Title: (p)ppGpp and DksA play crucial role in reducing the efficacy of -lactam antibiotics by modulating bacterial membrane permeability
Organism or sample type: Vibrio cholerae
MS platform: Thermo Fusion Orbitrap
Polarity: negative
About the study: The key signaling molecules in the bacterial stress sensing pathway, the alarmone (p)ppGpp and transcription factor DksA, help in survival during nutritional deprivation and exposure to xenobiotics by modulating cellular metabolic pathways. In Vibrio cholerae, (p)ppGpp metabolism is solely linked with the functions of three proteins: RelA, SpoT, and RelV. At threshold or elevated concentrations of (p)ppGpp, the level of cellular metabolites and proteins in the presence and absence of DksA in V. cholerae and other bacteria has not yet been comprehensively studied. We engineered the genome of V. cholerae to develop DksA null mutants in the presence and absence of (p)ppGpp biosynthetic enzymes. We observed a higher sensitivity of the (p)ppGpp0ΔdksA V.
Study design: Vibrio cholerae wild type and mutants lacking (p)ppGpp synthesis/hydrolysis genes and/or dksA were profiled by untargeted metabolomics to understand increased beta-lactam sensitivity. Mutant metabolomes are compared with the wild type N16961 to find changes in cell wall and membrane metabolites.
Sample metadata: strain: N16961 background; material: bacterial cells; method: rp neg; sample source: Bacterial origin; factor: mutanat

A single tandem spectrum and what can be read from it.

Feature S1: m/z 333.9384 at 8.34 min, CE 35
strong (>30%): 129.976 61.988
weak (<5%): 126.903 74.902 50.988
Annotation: Probably not a sample metabolite as such: salt cluster ion, C4NO7F6Na2-. Confidence 0.96.
